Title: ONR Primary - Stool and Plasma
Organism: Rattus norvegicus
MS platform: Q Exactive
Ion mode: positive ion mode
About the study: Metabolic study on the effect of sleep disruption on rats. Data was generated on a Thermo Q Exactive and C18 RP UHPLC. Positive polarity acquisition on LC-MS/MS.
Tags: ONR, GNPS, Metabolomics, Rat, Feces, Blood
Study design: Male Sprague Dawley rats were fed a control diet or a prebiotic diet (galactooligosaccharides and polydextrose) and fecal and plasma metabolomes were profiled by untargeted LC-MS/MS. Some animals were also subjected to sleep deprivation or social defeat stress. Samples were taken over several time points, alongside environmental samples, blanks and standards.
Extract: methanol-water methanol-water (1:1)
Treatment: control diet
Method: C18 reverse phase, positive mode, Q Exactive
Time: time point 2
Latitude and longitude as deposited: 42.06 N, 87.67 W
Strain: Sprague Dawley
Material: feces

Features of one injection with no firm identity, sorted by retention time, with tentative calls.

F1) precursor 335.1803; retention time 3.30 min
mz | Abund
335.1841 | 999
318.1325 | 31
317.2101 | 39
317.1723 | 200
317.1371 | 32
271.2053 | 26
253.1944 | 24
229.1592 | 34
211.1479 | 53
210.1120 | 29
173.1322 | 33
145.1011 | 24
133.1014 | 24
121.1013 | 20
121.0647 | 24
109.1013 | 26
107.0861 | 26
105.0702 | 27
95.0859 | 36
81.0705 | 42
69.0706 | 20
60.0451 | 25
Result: Small ions: 173.1322 C13H17+, 145.1011 C11H13+, 133.1014 C10H13+, 121.1013 C9H13+, 121.0647 C8H9O+, 109.1013 C8H13+, 107.0861 C8H11+, 105.0702 C8H9+, 95.0859 C7H11+, 81.0705 C6H9+.

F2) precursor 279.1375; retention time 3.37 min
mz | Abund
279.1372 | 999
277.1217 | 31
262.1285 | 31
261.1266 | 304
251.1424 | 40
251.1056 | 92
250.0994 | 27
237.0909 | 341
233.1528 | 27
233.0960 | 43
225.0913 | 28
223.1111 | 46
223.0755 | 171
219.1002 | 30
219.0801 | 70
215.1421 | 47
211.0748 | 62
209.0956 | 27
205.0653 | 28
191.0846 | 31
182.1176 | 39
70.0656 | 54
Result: Losses from the precursor: H2O to 261.1266, C2H4 to 251.1056, C3H6 to 237.0909, C4H8 to 223.0755. Small ions: 70.0656 C4H8N+. Ranked ion formulas (unconfirmed): C11H23N2O4S+, score 0.12.

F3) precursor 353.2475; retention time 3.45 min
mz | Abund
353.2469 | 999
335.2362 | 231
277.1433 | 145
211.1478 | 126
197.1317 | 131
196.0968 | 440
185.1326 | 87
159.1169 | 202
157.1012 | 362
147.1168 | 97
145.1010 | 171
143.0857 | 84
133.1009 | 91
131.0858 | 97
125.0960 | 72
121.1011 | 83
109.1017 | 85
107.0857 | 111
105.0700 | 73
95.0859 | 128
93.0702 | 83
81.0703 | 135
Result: Ion formula C24H33O2+; adduct and structure open. Likely class: Steroids and steroid derivatives. A better scan would help confirm this.
Annotated peaks: 81.0703 C6H9+ | 93.0702 C7H9+ | 95.0859 C7H11+ | 105.0700 C8H9+ | 107.0857 C8H11+ | 109.1017 C8H13+ | 121.1011 C9H13+ | 125.0960 C8H13O+ | 131.0858 C10H11+ | 133.1009 C10H13+ | 143.0857 C11H11+ | 145.1010 C11H13+ | 147.1168 C11H15+ | 157.1012 C12H13+ | 159.1169 C12H15+ | 185.1326 C14H17+ | 197.1317 C15H17+ | 211.1478 C16H19+ | 335.2362 C24H31O+ | 353.2469 C24H33O2+ (precursor)

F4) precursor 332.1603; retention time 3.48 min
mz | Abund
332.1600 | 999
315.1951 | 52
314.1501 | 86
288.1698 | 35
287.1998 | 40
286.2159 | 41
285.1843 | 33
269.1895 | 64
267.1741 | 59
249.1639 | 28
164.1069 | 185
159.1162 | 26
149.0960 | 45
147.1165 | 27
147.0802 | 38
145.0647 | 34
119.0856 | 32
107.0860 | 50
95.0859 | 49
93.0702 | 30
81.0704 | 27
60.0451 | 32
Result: Best ion formula, uncertain: C17H22N3O4+.
Annotated peaks: 60.0451 C2H6NO+ | 81.0704 C6H9+ | 93.0702 C7H9+ | 95.0859 C7H11+ | 107.0860 C8H11+ | 119.0856 C9H11+ | 145.0647 C10H9O+ | 147.0802 C10H11O+ | 147.1165 C11H15+ | 149.0960 C10H13O+ | 159.1162 C12H15+ | 164.1069 C10H14NO+ | 314.1501 C17H20N3O3+ | 332.1600 C17H22N3O4+ (precursor)

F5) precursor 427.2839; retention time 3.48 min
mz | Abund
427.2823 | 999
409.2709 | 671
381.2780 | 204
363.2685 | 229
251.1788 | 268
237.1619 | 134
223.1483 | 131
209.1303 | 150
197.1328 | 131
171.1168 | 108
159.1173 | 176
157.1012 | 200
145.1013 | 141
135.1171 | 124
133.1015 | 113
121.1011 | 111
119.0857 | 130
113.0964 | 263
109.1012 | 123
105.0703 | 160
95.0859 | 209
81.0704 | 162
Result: Ion formula C27H39O4+; adduct and structure open. Likely class: Steroids and steroid derivatives.
Annotated peaks: 81.0704 C6H9+ | 95.0859 C7H11+ | 105.0703 C8H9+ | 109.1012 C8H13+ | 113.0964 C7H13O+ | 119.0857 C9H11+ | 121.1011 C9H13+ | 133.1015 C10H13+ | 135.1171 C10H15+ | 145.1013 C11H13+ | 157.1012 C12H13+ | 159.1173 C12H15+ | 171.1168 C13H15+ | 197.1328 C15H17+ | 223.1483 C17H19+ | 251.1788 C19H23+ | 363.2685 C26H35O+ | 381.2780 C26H37O2+ | 427.2823 C27H39O4+ (precursor)

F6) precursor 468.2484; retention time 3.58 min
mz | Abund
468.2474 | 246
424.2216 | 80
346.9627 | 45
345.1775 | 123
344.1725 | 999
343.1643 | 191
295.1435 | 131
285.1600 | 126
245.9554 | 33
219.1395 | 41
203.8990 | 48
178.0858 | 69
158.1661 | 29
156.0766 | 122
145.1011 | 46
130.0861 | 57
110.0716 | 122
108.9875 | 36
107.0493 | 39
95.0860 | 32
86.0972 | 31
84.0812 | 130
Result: Best ion formula, uncertain: C26H34N3O5+. May be an in-source fragment.
Annotated peaks: 84.0812 C5H10N+ | 110.0716 C5H8N3+ | 130.0861 C6H12NO2+ | 145.1011 C11H13+ | 156.0766 C6H10N3O2+ | 178.0858 C10H12NO2+ | 285.1600 C17H21N2O2+ | 295.1435 C18H19N2O2+ | 344.1725 C19H24N2O4+• | 468.2474 C26H34N3O5+ (precursor)

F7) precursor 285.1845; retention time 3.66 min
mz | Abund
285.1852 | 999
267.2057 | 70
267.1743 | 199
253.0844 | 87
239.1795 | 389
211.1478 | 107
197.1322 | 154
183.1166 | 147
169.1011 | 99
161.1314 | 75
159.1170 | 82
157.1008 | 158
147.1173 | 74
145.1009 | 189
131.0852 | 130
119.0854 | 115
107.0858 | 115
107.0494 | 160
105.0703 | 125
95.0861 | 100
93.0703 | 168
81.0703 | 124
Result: Losses from the precursor: H2O to 267.1743, CH2O2 to 239.1795. Small ions: 169.1011 C13H13+, 159.1170 C12H15+, 157.1008 C12H13+, 147.1173 C11H15+, 145.1009 C11H13+, 131.0852 C10H11+, 119.0854 C9H11+, 107.0858 C8H11+, 107.0494 C7H7O+, 105.0703 C8H9+, 95.0861 C7H11+, 93.0703 C7H9+, 81.0703 C6H9+.

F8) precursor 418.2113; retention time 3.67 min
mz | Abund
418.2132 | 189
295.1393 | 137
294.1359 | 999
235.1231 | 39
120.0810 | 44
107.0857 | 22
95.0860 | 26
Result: No confident match or formula.

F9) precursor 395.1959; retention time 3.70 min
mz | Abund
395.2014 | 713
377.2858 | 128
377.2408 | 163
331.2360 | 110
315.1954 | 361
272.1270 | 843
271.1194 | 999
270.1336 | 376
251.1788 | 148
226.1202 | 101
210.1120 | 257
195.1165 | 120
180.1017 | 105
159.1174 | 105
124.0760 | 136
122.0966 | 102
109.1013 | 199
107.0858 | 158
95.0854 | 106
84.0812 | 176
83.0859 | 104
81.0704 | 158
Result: Small ions: 159.1174 C12H15+, 124.0760 C7H10NO+, 122.0966 C8H12N+, 109.1013 C8H13+, 107.0858 C8H11+, 95.0854 C7H11+, 84.0812 C5H10N+, 83.0859 C6H11+, 81.0704 C6H9+.

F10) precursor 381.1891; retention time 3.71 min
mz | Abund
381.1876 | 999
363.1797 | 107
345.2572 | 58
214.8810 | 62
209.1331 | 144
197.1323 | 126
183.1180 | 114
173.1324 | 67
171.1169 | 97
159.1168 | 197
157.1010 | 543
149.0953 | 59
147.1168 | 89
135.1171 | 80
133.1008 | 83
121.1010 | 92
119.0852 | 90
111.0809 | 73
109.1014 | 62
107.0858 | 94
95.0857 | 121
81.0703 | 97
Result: Losses from the precursor: H2O to 363.1797. Ranked ion formulas (unconfirmed): C20H29O7+, score 0.73. Top candidate: [M+H]+ of C20H28O7. Assuming C20H29O7+: main product ions: 363.1797 C20H27O6+, 209.1331 C16H17+, 197.1323 C15H17+, 183.1180 C14H15+, 173.1324 C13H17+, 171.1169 C13H15+, 159.1168 C12H15+, 157.1010 C12H13+, 149.0953 C10H13O+, 147.1168 C11H15+, 135.1171 C10H15+, 133.1008 C10H13+, 121.1010 C9H13+, 119.0852 C9H11+, 111.0809 C7H11O+, 109.1014 C8H13+, 107.0858 C8H11+, 95.0857 C7H11+, 81.0703 C6H9+.

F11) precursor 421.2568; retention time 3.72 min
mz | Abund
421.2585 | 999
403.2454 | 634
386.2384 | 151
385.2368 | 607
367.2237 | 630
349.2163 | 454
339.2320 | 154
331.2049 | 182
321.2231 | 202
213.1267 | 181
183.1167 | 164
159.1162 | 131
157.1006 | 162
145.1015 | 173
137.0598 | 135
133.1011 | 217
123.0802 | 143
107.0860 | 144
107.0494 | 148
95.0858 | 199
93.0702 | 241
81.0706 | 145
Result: Ion formula C24H37O6+; adduct and structure open.
Annotated peaks: 81.0706 C6H9+ | 93.0702 C7H9+ | 95.0858 C7H11+ | 107.0494 C7H7O+ | 107.0860 C8H11+ | 123.0802 C8H11O+ | 133.1011 C10H13+ | 137.0598 C8H9O2+ | 145.1015 C11H13+ | 157.1006 C12H13+ | 159.1162 C12H15+ | 183.1167 C14H15+ | 213.1267 C15H17O+ | 331.2049 C24H27O+ | 339.2320 C23H31O2+ | 349.2163 C24H29O2+ | 385.2368 C24H33O4+ | 421.2585 C24H37O6+ (precursor)

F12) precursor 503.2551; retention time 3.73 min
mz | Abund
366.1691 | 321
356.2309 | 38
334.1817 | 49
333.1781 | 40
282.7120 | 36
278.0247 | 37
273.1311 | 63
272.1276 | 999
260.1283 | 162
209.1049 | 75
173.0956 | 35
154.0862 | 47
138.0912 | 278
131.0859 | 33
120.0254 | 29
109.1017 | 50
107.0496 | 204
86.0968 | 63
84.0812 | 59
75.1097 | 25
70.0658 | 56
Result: Best ion formula, uncertain: C30H35N2O5+.
Annotated peaks: 70.0658 C4H8N+ | 84.0812 C5H10N+ | 86.0968 C5H12N+ | 107.0496 C7H7O+ | 109.1017 C8H13+ | 138.0912 C8H12NO+ | 154.0862 C8H12NO2+ | 260.1283 C15H18NO3+ | 272.1276 C16H18NO3+ | 366.1691 C22H24NO4+

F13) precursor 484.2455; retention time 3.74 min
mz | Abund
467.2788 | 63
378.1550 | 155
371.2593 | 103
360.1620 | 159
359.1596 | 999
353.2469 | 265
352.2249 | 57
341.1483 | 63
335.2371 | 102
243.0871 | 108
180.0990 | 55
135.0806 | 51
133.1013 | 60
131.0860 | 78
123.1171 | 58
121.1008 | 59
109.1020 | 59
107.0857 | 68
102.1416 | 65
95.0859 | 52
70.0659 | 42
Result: Best ion formula, uncertain: C26H34N3O6+. A better scan would help confirm this.
Annotated peaks: 70.0659 C4H8N+ | 95.0859 C7H11+ | 107.0857 C8H11+ | 109.1020 C8H13+ | 121.1008 C9H13+ | 123.1171 C9H15+ | 131.0860 C10H11+ | 133.1013 C10H13+ | 135.0806 C9H11O+ | 180.0990 C5H14N3O4+ | 243.0871 C11H15O6+ | 335.2371 C24H31O+ | 353.2469 C24H33O2+ | 359.1596 C19H23N2O5+

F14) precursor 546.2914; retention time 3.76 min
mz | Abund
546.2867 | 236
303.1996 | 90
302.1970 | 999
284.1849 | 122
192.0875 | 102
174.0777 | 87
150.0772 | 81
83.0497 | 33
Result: Small ions: 174.0777 C8H8N5+, 150.0772 C6H8N5+. Ranked ion formulas (unconfirmed): C27H40N5O7+, score 0.12.

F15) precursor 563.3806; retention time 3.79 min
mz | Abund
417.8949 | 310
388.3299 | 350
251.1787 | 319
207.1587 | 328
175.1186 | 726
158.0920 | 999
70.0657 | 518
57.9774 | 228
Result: Small ions: 158.0920 C6H12N3O2+, 70.0657 C4H8N+.
